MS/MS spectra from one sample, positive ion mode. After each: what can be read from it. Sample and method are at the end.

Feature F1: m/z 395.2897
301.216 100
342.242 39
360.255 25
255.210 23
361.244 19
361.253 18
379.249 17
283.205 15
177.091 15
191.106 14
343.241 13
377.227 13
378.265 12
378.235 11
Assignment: Ion formula probably C22H39N2O4+. RT 2.6 min.
Peak assignments: 177.091 C11H13O2+; 191.106 C12H15O2+; 255.210 C19H27+; 283.205 C20H27O+; 301.216 C20H29O2+ (loss of C2H10N2O2); 342.242 C22H32NO2+ (loss of 2 H2O + NH3); 343.241 C21H31N2O2+ (loss of CH8O2); 360.255 C22H34NO3+ (loss of H2O + NH3); 361.244 C21H33N2O3+ (loss of CH6O); 378.265 C22H36NO4+ (loss of NH3)

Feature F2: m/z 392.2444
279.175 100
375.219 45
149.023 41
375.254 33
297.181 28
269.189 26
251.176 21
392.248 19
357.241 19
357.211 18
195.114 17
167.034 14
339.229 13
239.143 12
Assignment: C22H34NO5+; most likely C22H30O5 as [M+NH4]+. No structure assigned. RT 2.7 min.
Peak assignments: 149.023 C8H5O3+; 167.034 C8H7O4+; 195.114 C15H15+; 251.176 C19H23+; 269.189 C19H25O+; 279.175 C20H23O+; 297.181 C20H25O2+ (loss of C2H9NO3); 375.219 C22H31O5+ (loss of NH3)

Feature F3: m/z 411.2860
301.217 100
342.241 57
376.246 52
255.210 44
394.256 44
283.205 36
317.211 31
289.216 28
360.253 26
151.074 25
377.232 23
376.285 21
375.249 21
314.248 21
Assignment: Ion formula probably C22H39N2O5+. This ion alone may not settle the call. RT 2.7 min.
Peak assignments: 151.074 C9H11O2+; 255.210 C19H27+; 283.205 C20H27O+; 289.216 C19H29O2+; 301.217 C20H29O2+; 314.248 C21H32NO+ (loss of CH7NO4); 317.211 C20H29O3+ (loss of C2H10N2O2); 376.246 C22H34NO4+ (loss of H2O + NH3); 394.256 C22H36NO5+ (loss of NH3)

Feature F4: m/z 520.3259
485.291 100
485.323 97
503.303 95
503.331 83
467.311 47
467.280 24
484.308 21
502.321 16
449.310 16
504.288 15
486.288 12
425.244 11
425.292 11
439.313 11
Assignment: Ion formula probably C29H46NO7+. RT 2.7 min.
Peak assignments: 467.280 C29H39O5+ (loss of 2 H2O + NH3); 484.308 C29H42NO5+ (loss of 2 H2O); 485.291 C29H41O6+ (loss of H2O + NH3); 486.288 C28H40NO6+ (loss of CH6O); 502.321 C29H44NO6+ (loss of H2O); 503.303 C29H43O7+ (loss of NH3)

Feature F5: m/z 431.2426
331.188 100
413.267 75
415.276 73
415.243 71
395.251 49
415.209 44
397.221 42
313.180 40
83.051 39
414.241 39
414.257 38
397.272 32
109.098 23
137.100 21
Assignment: Ion formula probably C25H35O6+. RT 2.9 min.

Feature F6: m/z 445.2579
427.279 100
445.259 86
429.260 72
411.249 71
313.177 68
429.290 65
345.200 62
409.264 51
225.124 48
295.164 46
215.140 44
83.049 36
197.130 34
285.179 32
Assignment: Unknown. RT 3.0 min.

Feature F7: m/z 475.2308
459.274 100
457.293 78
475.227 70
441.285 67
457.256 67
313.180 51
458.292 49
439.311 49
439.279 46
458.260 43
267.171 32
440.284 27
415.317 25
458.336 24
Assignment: Neutral losses: C6H10O5 to 313.180. RT 3.0 min.

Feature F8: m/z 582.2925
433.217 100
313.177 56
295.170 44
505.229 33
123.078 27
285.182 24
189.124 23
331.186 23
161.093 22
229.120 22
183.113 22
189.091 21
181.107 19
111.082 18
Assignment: Ion formula probably C29H44NO11+. RT 3.0 min.
Peak assignments: 111.082 C7H11O+; 181.107 C7H17O5+; 189.091 C12H13O2+; 229.120 C15H17O2+; 285.182 C19H25O2+; 295.170 C20H23O2+; 313.177 C20H25O3+; 433.217 C24H33O7+

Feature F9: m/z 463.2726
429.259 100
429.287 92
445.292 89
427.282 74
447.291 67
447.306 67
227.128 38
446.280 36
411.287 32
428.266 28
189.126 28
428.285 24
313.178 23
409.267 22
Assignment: Ion formula probably C26H39O7+. This ion alone may not settle the call. Much of the strong signal is not assigned to this ion. RT 3.0 min.

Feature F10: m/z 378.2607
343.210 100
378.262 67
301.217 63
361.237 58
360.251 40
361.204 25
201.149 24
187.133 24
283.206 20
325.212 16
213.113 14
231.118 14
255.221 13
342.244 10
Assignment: Ion formula probably C22H36NO4+. RT 3.0 min.
Peak assignments: 187.133 C10H19O3+; 201.149 C11H21O3+; 213.113 C11H17O4+; 283.206 C20H27O+ (loss of C2H9NO3); 301.217 C20H29O2+ (loss of C2H7NO2); 325.212 C22H29O2+ (loss of 2 H2O + NH3); 342.244 C22H32NO2+ (loss of 2 H2O); 360.251 C22H34NO3+ (loss of H2O); 361.237 C22H33O4+ (loss of NH3); 378.262 C22H36NO4+ precursor

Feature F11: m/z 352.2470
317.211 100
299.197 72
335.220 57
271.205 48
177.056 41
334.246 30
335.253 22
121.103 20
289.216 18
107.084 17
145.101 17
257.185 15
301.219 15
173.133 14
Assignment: C20H34NO4+; most likely C20H30O4 as [M+NH4]+. No structure assigned. RT 3.0 min.
Peak assignments: 107.084 C8H11+; 145.101 C11H13+; 173.133 C13H17+; 177.056 C10H9O3+; 271.205 C19H27O+ (loss of CH7NO3); 289.216 C19H29O2+ (loss of CH5NO2); 299.197 C20H27O2+ (loss of 2 H2O + NH3); 317.211 C20H29O3+ (loss of H2O + NH3); 335.220 C20H31O4+ (loss of NH3)

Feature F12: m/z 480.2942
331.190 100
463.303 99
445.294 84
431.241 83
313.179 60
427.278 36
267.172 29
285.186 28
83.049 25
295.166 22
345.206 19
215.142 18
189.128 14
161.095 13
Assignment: C26H42NO7+; most likely C26H38O7 as [M+NH4]+. No structure assigned. RT 3.1 min.
Peak assignments: 83.049 C5H7O+; 161.095 C11H13O+; 189.128 C13H17O+; 215.142 C15H19O+; 285.186 C19H25O2+; 331.190 C20H27O4+; 345.206 C21H29O4+; 431.241 C25H35O6+ (loss of CH7NO)

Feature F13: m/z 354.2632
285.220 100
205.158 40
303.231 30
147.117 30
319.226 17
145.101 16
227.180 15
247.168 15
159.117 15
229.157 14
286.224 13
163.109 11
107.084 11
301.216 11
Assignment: C20H36NO4+; most likely C20H32O4 as [M+NH4]+. No structure assigned. RT 3.1 min.

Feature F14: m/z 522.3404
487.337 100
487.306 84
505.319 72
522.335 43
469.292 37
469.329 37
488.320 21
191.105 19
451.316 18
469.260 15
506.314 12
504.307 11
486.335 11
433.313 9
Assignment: Neutral losses: H2O + NH3 to 487.306. RT 3.1 min.

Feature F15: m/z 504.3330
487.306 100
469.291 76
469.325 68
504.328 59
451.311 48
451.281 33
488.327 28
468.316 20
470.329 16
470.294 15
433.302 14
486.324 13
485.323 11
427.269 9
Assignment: Ion formula probably C29H46NO6+. RT 3.2 min.
Peak assignments: 451.281 C29H39O4+ (loss of 2 H2O + NH3); 469.291 C29H41O5+ (loss of H2O + NH3); 486.324 C29H44NO5+ (loss of H2O); 487.306 C29H43O6+ (loss of NH3); 504.328 C29H46NO6+ precursor

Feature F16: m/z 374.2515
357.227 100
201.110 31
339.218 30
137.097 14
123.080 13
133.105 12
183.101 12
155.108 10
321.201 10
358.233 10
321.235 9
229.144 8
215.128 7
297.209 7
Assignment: Neutral losses: NH3 to 357.227. Ranked ion formulas (unconfirmed): C19H36NO6+ (score 0.71, explains 72%). Under C19H36NO6+: assigned ions: 357.227 C19H33O6+, 339.218 C19H31O5+, 229.144 C12H21O4+, 215.128 C11H19O4+, 201.110 C10H17O4+, 183.101 C10H15O3+, 155.108 C9H15O2+, 137.097 C9H13O+, 123.080 C8H11O+. RT 3.2 min.

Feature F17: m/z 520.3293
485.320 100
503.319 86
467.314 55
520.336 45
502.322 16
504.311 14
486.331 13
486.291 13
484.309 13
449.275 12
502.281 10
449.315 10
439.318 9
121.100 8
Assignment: Neutral losses: H2O to 502.322, 2 H2O to 484.309. RT 3.2 min.

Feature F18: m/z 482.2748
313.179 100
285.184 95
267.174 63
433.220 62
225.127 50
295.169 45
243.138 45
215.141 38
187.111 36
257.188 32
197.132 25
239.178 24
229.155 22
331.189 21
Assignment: C25H40NO8+; most likely C25H36O8 as [M+NH4]+. No structure assigned. RT 3.3 min.
Peak assignments: 187.111 C13H15O+; 197.132 C15H17+; 215.141 C15H19O+; 225.127 C16H17O+; 229.155 C16H21O+; 239.178 C18H23+; 243.138 C16H19O2+; 257.188 C18H25O+; 285.184 C19H25O2+; 331.189 C20H27O4+; 433.220 C24H33O7+ (loss of CH7NO)
Candidates for C25H36O8 [M+NH4]+, with the chance of each: Chagreslactone, COC12CC3C(C(C)C1=CC(=O)O2)C(O)C(OC(C)=O)C1C(C)(COC(C)=O)CCCC31C 0.10; something else 0.90

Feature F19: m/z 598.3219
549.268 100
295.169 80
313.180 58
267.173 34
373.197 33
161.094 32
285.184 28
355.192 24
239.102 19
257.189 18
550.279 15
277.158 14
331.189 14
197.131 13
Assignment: Ion formula probably C30H48NO11+. RT 3.4 min.
Peak assignments: 161.094 C11H13O+; 197.131 C15H17+; 257.189 C18H25O+; 267.173 C19H23O+; 277.158 C20H21O+; 285.184 C19H25O2+; 295.169 C20H23O2+; 313.180 C20H25O3+; 331.189 C20H27O4+; 355.192 C15H31O9+; 373.197 C22H29O5+; 549.268 C29H41O10+ (loss of CH7NO)

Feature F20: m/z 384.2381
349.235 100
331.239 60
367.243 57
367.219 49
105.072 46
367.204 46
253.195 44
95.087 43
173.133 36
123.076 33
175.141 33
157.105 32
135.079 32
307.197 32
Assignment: Small ions: 95.087 C7H11+. RT 3.4 min.

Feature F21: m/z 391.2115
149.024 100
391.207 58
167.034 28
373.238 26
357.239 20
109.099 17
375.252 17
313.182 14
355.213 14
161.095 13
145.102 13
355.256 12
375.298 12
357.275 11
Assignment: Ion formula probably C20H32NaO6+. This ion alone may not settle the call. RT 3.4 min.
Peak assignments: 145.102 C11H13+; 149.024 C8H5O3+; 161.095 C11H13O+; 167.034 C8H7O4+; 313.182 C20H25O3+ (loss of H7NaO3); 355.213 C19H31O6+ (loss of CHNa); 391.207 C20H32NaO6+ precursor

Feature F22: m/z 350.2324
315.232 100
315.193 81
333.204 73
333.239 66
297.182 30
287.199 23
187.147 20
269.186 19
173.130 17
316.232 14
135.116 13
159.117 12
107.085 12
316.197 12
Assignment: Composition C20H32NO4+; not identified further. RT 3.5 min.
Peak assignments: 107.085 C8H11+; 159.117 C12H15+; 173.130 C13H17+; 187.147 C14H19+; 287.199 C19H27O2+ (loss of CH5NO2); 297.182 C20H25O2+ (loss of 2 H2O + NH3); 315.193 C20H27O3+ (loss of H2O + NH3); 333.204 C20H29O4+ (loss of NH3)

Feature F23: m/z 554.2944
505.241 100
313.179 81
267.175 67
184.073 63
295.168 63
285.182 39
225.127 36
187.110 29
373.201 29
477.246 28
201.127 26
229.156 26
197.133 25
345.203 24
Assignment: Ranked ion formulas (unconfirmed): C28H44NO10+ (score 0.30, explains 88%); C32H44NO5S+ (score 0.14, explains 92%). RT 3.5 min.

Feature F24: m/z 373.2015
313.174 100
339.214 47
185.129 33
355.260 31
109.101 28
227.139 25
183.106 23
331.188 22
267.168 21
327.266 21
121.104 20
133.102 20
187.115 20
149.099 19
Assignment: Neutral losses: H2S to 339.214, C2H2O to 331.188. RT 3.6 min.

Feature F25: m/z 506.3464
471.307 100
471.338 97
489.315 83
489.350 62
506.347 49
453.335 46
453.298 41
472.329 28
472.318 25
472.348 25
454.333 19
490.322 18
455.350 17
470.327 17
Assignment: Ion formula probably C29H48NO6+. RT 3.6 min.
Peak assignments: 453.298 C29H41O4+ (loss of 2 H2O + NH3); 470.327 C29H44NO4+ (loss of 2 H2O); 471.307 C29H43O5+ (loss of H2O + NH3); 489.315 C29H45O6+ (loss of NH3); 506.347 C29H48NO6+ precursor

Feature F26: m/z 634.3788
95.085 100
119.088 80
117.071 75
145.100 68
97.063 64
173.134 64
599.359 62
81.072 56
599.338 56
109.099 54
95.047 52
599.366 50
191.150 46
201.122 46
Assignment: Neutral losses: H2O + NH3 to 599.338. Small ions: 81.072 C6H9+. RT 3.6 min.

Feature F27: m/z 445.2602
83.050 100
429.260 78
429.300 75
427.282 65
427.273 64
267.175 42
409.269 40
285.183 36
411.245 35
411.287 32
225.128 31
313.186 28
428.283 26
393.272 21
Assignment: Ion formula probably C24H38NaO6+. This ion alone may not settle the call. RT 3.6 min.

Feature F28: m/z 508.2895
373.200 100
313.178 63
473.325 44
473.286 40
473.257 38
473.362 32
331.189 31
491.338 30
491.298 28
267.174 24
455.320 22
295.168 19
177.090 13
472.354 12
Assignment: Ion formula probably C27H42NO8+. RT 3.7 min.
Peak assignments: 177.090 C11H13O2+; 267.174 C19H23O+; 313.178 C20H25O3+; 331.189 C20H27O4+; 373.200 C22H29O5+; 473.257 C27H37O7+ (loss of H2O + NH3)
Candidates for C27H38O8 [M+NH4]+, with the chance of each: CC=C(C)C(=O)OC1CC(C)C(C)(C(O)CC2=CC(=O)OC2)C2CCCC3(CO3)C12COC(C)=O 0.13; CC=C(C)C(=O)OCC12C(OC(C)=O)CC(C)C(C)(CC(O)C3=CC(=O)OC3)C1CCCC21CO1 0.08; CC=C(C)C(=O)OC1C(O)C(C)=CC23OC2(CC(C)C3O)C(=O)C(C)C(OC(C)=O)C2C1C2(C)C 0.06; something else 0.73

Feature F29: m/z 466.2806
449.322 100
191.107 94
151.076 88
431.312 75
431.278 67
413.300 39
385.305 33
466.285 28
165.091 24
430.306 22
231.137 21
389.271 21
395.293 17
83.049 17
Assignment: Ion formula probably C25H40NO7+. RT 3.7 min.

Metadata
Source given for the study: eudicotyledons
Acquired on: Maxis II q-TOF
Study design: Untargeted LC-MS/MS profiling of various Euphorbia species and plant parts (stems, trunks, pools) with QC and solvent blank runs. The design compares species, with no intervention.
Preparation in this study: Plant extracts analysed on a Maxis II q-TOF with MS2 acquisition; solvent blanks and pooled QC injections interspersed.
Data set: Various plant parts
Keywords: Euphorbia, LC-MS
MassIVE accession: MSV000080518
